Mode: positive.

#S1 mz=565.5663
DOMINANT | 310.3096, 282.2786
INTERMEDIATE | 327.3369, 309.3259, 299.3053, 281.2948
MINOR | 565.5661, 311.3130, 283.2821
[M+H]+ of C36H72N2O2; probably N-[2-(hexadecanoylamino)ethyl]octadecanamide, CCCCCCCCCCCCCCCCCC(=O)NCCNC(=O)CCCCCCCCCCCCCCC or a near isomer. RT 583 s.
Peaks: 565.5661: C36H73N2O2+ (precursor); 327.3369: C20H43N2O+; 310.3096: C20H40NO+; 309.3259: C20H41N2+; 299.3053: C18H39N2O+; 282.2786: C18H36NO+; 281.2948: C18H37N2+
Ranked candidates for C36H72N2O2 [M+H]+: N-[2-(hexadecanoylamino)ethyl]octadecanamide, CCCCCCCCCCCCCCCCCC(=O)NCCNC(=O)CCCCCCCCCCCCCCC: 0.73; none of these: 0.27

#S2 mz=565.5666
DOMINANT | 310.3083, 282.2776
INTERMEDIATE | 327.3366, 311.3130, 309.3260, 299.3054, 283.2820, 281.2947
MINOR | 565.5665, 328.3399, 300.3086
Ion formula C36H73N2O2+; adduct and structure open. RT 582 s.

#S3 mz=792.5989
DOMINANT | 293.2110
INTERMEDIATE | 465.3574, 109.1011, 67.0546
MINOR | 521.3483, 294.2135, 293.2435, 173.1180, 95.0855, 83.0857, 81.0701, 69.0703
Tentative composition C46H82NO9+. This ion alone may not settle the call. RT 582 s.
Peaks: 521.3483: C30H49O7+; 465.3574: C28H49O5+; 293.2110: C18H29O3+; 173.1180: C9H17O3+; 109.1011: C8H13+; 95.0855: C7H11+; 83.0857: C6H11+; 81.0701: C6H9+; 69.0703: C5H9+; 67.0546: C5H7+

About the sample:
Source: Mus musculus
Acquired on: Q Exactive
Preparation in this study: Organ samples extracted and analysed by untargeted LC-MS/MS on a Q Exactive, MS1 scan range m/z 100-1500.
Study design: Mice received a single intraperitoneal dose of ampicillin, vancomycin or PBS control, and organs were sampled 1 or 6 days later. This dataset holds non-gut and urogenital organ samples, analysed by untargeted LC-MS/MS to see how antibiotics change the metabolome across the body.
Sex: female
Material: thymus
Study: ABX 3D Mouse Plates 22-28
Tags: 3DMouse
Accession: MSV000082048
